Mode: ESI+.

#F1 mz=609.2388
143.0812	120
169.0969	76
227.1347	222
261.0986	54	C11H17O7+
267.1528	54
337.0950	107	C16H17O8+
337.1874	74	C15H29O8+
369.1529	93
387.1590	252
388.1657	52
429.1763	145
489.1960	213	C29H29O7+ (loss of C2H9NaO4)
490.2053	63
549.2195	664	C31H33O9+ (loss of H5NaO2)
550.2201	207
551.2210	53
607.3321	136
609.2365	999	C31H38NaO11+ (precursor)
-> Ion formula probably C31H38NaO11+. This scan alone may not settle the call. Confidence 0.69. Retention 5.3 min.

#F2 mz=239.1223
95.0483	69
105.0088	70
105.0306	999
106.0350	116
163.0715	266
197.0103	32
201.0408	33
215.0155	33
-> Tentative formulas, best first: C8H19N2O6+ (70% of fragment height). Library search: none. Retention 5.6 min.

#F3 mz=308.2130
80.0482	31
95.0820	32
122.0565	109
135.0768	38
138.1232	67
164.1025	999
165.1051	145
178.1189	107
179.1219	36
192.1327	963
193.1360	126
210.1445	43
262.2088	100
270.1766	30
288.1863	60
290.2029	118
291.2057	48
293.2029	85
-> Neutral losses: H2O to 290.2029, CH2O2 to 262.2088. No formula scored well. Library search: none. Retention 6.3 min.

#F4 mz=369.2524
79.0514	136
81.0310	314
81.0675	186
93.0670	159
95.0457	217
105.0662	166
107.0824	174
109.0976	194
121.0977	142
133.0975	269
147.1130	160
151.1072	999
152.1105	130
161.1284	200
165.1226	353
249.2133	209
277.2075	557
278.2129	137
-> Tentative formulas, best first: C16H38N2O5P+ (75% of fragment height). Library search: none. Retention 6.4 min.

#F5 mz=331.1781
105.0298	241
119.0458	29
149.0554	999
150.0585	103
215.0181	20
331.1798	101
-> Tentative formulas, best first: C15H28N2O4P+ (76% of fragment height). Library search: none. Retention 6.4 min.

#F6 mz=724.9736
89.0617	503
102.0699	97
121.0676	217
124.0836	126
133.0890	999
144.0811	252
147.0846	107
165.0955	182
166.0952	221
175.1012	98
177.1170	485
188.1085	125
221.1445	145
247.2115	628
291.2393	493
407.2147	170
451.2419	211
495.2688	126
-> Small ions: 89.0617 C4H9O2+. Commonly read as 89.0617 (polyethylene glycol unit), though other structures fit. No formula scored well. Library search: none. Retention 7.0 min.

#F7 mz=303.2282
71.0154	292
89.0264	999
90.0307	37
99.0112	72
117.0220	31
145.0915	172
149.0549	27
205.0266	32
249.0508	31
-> Tentative formulas, best first: C15H31N2O4+ (43% of fragment height). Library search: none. Retention 7.5 min.

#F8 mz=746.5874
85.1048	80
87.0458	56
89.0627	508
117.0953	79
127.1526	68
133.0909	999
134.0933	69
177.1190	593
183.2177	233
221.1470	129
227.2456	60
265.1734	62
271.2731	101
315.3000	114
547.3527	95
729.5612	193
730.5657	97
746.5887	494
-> Neutral losses: NH3 to 729.5612. Small ions: 87.0458 C4H7O2+. No formula scored well. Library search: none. Retention 7.6 min.

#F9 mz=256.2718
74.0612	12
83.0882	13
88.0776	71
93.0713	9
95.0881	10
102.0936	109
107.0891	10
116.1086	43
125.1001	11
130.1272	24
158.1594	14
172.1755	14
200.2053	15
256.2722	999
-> No formula scored well. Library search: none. Retention 7.8 min.

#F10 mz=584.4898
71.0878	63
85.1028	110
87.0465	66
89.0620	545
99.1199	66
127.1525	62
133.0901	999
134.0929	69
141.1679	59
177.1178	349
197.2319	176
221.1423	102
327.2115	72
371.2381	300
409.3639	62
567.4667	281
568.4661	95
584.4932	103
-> Neutral losses: NH3 to 567.4667. Small ions: 85.1028 C6H13+. No formula scored well. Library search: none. Retention 7.9 min.

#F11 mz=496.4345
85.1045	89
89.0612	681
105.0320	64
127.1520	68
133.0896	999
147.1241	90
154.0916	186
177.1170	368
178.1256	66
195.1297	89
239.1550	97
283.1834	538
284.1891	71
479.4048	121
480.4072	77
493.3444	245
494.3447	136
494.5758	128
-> Neutral losses: NH3 to 479.4048. Small ions: 147.1241 C5H15N4O+, 89.0612 C4H9O2+. Commonly read as 89.0612 (polyethylene glycol unit), though other structures fit. No formula scored well. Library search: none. Retention 7.9 min.

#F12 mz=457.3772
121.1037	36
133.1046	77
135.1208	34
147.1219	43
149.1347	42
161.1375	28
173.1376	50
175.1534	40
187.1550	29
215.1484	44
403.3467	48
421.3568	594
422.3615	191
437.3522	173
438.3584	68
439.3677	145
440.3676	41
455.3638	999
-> Neutral losses: H2O to 439.3677, 2 H2O to 421.3568. No formula scored well. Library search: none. Retention 8.1 min.

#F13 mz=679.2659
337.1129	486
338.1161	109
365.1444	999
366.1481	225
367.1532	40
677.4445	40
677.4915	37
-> Tentative formulas, best first: C33H43O15+ (86% of fragment height). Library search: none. Retention 8.2 min.

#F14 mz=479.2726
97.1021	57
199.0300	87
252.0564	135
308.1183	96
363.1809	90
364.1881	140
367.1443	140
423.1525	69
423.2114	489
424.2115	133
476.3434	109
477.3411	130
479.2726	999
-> Neutral losses: C4H8 to 423.2114. Small ions: 97.1021 C7H13+. No formula scored well. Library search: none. Retention 8.3 min.

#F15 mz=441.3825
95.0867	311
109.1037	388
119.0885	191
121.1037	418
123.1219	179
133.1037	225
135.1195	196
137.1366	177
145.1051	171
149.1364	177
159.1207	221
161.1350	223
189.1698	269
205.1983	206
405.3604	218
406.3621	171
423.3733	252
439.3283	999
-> Neutral losses: H2O to 423.3733, 2 H2O to 405.3604. Small ions: 95.0867 C7H11+. No formula scored well. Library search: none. Retention 8.4 min.

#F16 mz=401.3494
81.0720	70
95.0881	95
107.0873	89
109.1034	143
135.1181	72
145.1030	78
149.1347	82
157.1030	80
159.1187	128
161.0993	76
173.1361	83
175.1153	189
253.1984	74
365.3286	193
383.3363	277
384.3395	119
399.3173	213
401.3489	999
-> Neutral losses: H2O to 383.3363, 2 H2O to 365.3286. Small ions: 135.1181 C10H15+, 107.0873 C8H11+. No formula scored well. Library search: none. Retention 8.9 min.

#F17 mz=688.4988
99.0823	289	C6H11O+
115.0775	510	C6H11O2+
117.0932	999
157.1241	388	C9H17O2+
175.1364	642
186.1289	246	C13H16N+
233.1778	323
313.2036	365	C17H29O5+
331.2156	297
389.2578	563	C20H37O7+
390.2648	210
447.3004	973	C23H43O8+
448.3055	161
505.3432	764	C26H49O9+ (loss of C11H21NO)
563.3855	456	C29H55O10+ (loss of C8H15N)
621.4297	500
622.4282	190	C35H60NO8+ (loss of C2H10O2)
679.4717	318
-> Ion formula probably C37H70NO10+. This ion alone may not settle the call. Confidence 0.63. Retention 9.1 min.

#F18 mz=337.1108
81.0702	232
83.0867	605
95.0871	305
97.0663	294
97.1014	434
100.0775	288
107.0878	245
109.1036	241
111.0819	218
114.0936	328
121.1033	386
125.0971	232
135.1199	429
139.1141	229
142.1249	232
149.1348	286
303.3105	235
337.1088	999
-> Small ions: 121.1033 C9H13+, 100.0775 C5H10NO+, 97.1014 C7H13+, 95.0871 C7H11+, 83.0867 C6H11+. No formula scored well. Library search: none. Retention 9.2 min.

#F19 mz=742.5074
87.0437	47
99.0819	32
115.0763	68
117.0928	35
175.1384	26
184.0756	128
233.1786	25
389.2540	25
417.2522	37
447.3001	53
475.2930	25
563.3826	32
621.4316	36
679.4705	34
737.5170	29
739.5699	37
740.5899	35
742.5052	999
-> Small ions: 117.0928 C6H13O2+, 87.0437 C4H7O2+. Tentative formulas, best first: C40H72NO11+ (81% of fragment height); C47H68NO6+ (81% of fragment height). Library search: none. Retention 9.6 min.

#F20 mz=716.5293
117.0923	495	C6H13O2+
157.1229	254	C9H17O2+
175.1358	411
184.0764	999	C12H10NO+
233.1781	264
351.2335	244
389.2569	440
409.2711	410	C20H42O6P+
409.7755	233
438.2943	464	C21H45NO6P+
447.2986	445
467.3174	479	C23H48O7P+
496.3356	310	C24H51NO7P+
496.8359	237
505.3393	420
563.3772	245	C29H56O8P+ (loss of C10H19N)
621.4276	281	C36H62O6P+ (loss of C3H13NO2)
679.4694	276
-> A weak lead: PE 34:2, C39H74NO8P, [M+H]+. This scan alone may not settle the call. Confidence 0.51. Retention 9.6 min.

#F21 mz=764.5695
87.0453	485	C4H7O2+
97.0655	122	C6H9O+
99.0820	315	C6H11O+
101.0971	105	C6H13O+
108.0874	605
115.0776	478
117.0918	999	C6H13O2+
118.0950	166
137.1094	513
157.1243	590	C9H17O2+
166.1294	245
175.1352	847
176.1391	105
184.0761	613	C12H10NO+
233.1793	355
291.2218	149
337.1051	140
367.2752	135
-> A weak lead: PC O-36:6, C44H78NO7P, [M+H]+. This scan alone may not settle the call. Confidence 0.59. Retention 9.7 min.

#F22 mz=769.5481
87.0452	440	C4H7O2+
115.0763	240	C6H11O2+
117.0919	298	C6H13O2+
175.1363	232
184.0765	999	C12H10NO+
203.1342	140
233.1796	163
319.2195	151
337.1095	243
389.2560	191
505.3382	145	C25H50N2O6P+
533.3356	146	C26H50N2O7P+
563.3881	164
591.3730	142	C29H56N2O8P+ (loss of C13H22)
627.5439	400
628.5522	160
737.5093	142
767.5566	144
-> A weak lead: PC 34:5, C42H74NO8P, [M+NH4]+. Confidence 0.59. Retention 9.8 min.

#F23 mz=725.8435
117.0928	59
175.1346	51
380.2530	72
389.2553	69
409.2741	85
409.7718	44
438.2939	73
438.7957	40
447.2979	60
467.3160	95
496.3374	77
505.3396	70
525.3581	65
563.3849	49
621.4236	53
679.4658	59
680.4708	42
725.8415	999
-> Small ions: 117.0928 C6H13O2+. No formula scored well. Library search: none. Retention 9.8 min.

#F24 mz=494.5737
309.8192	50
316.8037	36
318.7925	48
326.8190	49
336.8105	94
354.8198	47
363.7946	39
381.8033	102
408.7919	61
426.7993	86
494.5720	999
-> Reads as inorganic or metal-containing ion. This scan alone may not settle the call. Confidence 0.59. Retention 10.0 min.

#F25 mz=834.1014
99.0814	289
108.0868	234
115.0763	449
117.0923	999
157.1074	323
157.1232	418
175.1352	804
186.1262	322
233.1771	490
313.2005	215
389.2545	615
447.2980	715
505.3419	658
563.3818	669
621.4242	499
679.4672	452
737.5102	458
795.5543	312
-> No formula scored well. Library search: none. Retention 10.1 min.

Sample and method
Species: Homo sapiens
MS platform: maXis
Preparation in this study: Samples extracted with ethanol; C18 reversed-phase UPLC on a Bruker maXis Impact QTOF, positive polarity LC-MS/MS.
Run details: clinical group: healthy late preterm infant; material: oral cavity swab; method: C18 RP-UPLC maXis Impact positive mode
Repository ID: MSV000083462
